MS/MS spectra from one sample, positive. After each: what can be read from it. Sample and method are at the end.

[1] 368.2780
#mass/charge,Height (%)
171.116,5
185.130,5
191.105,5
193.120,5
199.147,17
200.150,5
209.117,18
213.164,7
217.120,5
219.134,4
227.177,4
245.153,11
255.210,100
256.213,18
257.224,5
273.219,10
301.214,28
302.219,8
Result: Composition C21H38NO4+; not identified further. A better scan would help confirm this. Confidence 0.94. RT = 6.8 min.
Peaks:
  171.116 C13H15+
  199.147 C15H19+
  209.117 C12H17O3+
  255.210 C19H27+

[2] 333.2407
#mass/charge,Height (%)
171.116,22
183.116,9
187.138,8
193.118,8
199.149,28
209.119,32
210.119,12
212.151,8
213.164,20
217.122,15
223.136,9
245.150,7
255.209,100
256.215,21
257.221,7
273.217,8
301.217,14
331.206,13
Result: Composition C21H33O3+; not identified further. A better scan would help confirm this. RT = 6.8 min

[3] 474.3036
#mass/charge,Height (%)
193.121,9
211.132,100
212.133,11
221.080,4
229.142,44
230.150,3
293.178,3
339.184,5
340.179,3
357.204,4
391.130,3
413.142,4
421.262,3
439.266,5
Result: Ion formula probably C24H44NO8+. A better scan would help confirm this. Confidence 0.89. RT = 6.8 min.
Peaks:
  211.132 C12H19O3+

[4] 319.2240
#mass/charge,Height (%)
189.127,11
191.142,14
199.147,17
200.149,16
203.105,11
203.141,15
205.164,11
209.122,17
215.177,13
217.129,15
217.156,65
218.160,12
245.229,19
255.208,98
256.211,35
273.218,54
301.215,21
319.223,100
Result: Ion formula probably C18H32NaO3+. This ion alone may not settle the call. Confidence 0.55. RT = 6.6 min.
Peaks:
  191.142 C13H19O+
  203.141 C12H20NaO+
  217.156 C13H22NaO+
  273.218 C17H30NaO+ (loss of CH2O2)
  301.215 C18H30NaO2+ (loss of H2O)
  319.223 C18H32NaO3+ precursor

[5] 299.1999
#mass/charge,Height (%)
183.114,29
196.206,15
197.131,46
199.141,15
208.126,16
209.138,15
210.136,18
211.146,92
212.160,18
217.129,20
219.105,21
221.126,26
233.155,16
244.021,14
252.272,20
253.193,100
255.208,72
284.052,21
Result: Ion formula probably C20H27O2+. Some main peaks are unassigned, so the spectrum may be mixed. RT = 6.2 min

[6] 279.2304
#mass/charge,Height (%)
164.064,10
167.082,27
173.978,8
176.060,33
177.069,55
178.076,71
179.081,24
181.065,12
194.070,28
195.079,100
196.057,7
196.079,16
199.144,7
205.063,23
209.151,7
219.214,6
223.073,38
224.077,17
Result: Ion formula probably C18H31O2+. A better scan would help confirm this. Some main peaks are unassigned, so the spectrum may be mixed. RT = 6.5 min

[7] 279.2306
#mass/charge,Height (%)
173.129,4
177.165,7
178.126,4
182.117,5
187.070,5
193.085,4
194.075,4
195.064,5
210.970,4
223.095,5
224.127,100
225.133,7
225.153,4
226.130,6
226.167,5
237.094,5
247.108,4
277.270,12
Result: Ion formula probably C18H31O2+. A better scan would help confirm this. Some main peaks are unassigned, so the spectrum may be mixed. RT = 6.5 min

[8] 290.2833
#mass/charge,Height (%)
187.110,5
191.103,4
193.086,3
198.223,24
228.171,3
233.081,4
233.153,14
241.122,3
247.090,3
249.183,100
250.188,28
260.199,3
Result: Ion formula probably C20H36N+. Some main peaks are unassigned, so the spectrum may be mixed. RT = 6.4 min

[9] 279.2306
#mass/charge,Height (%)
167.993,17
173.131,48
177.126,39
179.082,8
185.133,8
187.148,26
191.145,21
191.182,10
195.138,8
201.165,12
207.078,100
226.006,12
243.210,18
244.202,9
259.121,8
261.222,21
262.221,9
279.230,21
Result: Ion formula probably C18H31O2+. A better scan would help confirm this. Some main peaks are unassigned, so the spectrum may be mixed. RT = 6.6 min

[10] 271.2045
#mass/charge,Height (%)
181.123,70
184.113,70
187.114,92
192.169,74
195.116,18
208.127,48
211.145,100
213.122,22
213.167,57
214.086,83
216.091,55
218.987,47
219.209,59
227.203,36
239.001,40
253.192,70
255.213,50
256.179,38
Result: Ion formula probably C19H27O+. May be an in-source fragment. RT = 6.3 min

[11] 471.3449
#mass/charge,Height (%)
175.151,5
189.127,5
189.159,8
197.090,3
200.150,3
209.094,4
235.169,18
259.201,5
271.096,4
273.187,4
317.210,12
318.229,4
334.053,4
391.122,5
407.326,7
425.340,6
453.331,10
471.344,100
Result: Ion formula probably C30H47O4+. RT = 6.7 min

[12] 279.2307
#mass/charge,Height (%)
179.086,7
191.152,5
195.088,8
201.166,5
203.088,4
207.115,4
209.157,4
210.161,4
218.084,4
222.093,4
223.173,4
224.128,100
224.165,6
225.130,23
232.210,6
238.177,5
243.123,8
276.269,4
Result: Ion formula probably C18H31O2+. Some main peaks are unassigned, so the spectrum may be mixed. RT = 6.5 min

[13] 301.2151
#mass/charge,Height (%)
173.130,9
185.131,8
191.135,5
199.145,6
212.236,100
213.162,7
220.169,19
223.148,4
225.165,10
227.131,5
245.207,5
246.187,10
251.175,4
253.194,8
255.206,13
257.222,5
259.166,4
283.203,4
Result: Composition C20H29O2+; not identified further. A better scan would help confirm this. Some main peaks are unassigned, so the spectrum may be mixed. RT = 6.5 min

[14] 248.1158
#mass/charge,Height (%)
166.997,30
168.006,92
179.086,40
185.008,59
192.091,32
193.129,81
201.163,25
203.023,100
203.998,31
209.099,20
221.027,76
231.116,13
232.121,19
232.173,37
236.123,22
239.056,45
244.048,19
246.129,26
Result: Ion formula probably C10H19ClN3O2+. A better scan would help confirm this. Some main peaks are unassigned, so the spectrum may be mixed. RT = 6.8 min

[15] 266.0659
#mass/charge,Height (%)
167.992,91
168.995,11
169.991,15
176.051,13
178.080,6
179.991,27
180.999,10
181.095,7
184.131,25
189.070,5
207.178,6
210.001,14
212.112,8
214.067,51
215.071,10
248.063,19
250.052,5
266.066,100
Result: Ion formula probably C13H16NOS2+. A better scan would help confirm this. Some main peaks are unassigned, so the spectrum may be mixed. RT = 6.4 min

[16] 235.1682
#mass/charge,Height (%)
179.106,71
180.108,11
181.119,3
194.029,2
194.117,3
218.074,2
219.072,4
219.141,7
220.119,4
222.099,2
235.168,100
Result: Ion formula probably C15H23O2+. A better scan would help confirm this. Confidence 0.70. RT = 6.6 min.
Peaks:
  179.106 C11H15O2+ (loss of C4H8)
  235.168 C15H23O2+ precursor

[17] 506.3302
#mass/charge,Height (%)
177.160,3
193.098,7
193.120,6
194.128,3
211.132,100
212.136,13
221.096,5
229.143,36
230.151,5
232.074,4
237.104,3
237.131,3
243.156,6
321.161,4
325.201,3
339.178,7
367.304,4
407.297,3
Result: Ion formula probably C25H48NO9+. A better scan would help confirm this. Confidence 0.78. RT = 6.2 min.
Peaks:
  211.132 C12H19O3+
  221.096 C16H13O+
  229.143 C12H21O4+

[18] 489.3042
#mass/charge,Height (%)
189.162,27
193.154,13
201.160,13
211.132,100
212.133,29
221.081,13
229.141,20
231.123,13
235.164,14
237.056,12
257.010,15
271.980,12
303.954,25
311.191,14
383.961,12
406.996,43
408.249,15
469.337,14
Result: Ion formula probably C25H45O9+. This ion alone may not settle the call. Some main peaks are unassigned, so the spectrum may be mixed. RT = 6.2 min

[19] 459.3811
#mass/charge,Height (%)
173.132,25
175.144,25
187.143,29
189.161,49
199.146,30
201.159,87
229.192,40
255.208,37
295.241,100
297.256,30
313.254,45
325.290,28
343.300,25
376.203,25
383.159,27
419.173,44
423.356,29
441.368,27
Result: Ion formula probably C30H51O3+. Some main peaks are unassigned, so the spectrum may be mixed. RT = 6.6 min

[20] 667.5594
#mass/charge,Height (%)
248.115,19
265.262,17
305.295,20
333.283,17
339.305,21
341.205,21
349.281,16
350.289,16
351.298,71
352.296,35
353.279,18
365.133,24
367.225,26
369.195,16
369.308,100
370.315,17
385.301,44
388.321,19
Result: Ion formula probably C39H75N2O6+. A better scan would help confirm this. RT = 6.9 min

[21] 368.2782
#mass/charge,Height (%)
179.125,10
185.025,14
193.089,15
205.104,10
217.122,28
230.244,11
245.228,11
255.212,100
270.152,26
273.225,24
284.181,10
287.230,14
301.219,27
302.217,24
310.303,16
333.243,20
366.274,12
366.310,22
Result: Ion formula probably C21H38NO4+. Some main peaks are unassigned, so the spectrum may be mixed. RT = 6.7 min

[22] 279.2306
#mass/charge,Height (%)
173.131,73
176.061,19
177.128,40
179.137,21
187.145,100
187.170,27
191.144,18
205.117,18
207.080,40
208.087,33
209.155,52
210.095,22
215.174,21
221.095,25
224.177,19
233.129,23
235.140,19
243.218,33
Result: Ion formula probably C18H31O2+. A better scan would help confirm this. Some main peaks are unassigned, so the spectrum may be mixed. RT = 6.6 min

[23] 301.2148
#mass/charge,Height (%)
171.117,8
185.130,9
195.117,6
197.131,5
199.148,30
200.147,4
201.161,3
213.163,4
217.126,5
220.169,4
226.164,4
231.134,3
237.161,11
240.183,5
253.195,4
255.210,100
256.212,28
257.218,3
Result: Ion formula probably C20H29O2+. A better scan would help confirm this. Confidence 0.87. RT = 6.8 min.
Peaks:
  171.117 C13H15+
  199.148 C15H19+
  213.163 C16H21+ (loss of C4H8O2)
  255.210 C19H27+ (loss of CH2O2)
Chance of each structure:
  (Ent-7alpha)-7-Hydroxy-8(14),15-pimaradien-19-oic acid, C=CC1(C)C=C2C(O)CC3C(C)(C(=O)O)CCCC3(C)C2CC1 as [M+H-H2O]+ (0.12)
  dehydroabietic acid, CC(C)c1ccc2c(c1)CCC1C(C)(C(=O)O)CCCC21C as [M+H]+ (0.03)
  none of these (0.85)

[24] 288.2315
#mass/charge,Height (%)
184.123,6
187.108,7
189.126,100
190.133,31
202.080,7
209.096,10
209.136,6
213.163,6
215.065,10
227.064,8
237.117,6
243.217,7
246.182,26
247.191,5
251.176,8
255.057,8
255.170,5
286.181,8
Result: Ion formula probably C19H30NO+. A better scan would help confirm this. RT = 6.6 min

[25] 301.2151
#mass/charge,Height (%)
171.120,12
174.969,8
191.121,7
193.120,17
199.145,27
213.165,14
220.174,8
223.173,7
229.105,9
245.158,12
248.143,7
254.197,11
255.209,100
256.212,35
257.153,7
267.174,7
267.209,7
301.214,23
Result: Composition C20H29O2+; not identified further. A better scan would help confirm this. RT = 6.7 min

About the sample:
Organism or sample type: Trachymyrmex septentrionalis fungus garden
Instrument: maXis
Study design: Fungus garden samples from the ant Trachymyrmex septentrionalis were collected at several sites and extracted for untargeted LC-MS/MS. The data serve as a test set for the Network Annotation Propagation tool, with no experimental comparison.
Method: C18 reversed phase, ESI, maXis Q-TOF
Extract: dichloromethane/methanol
Material: fungus garden
Project: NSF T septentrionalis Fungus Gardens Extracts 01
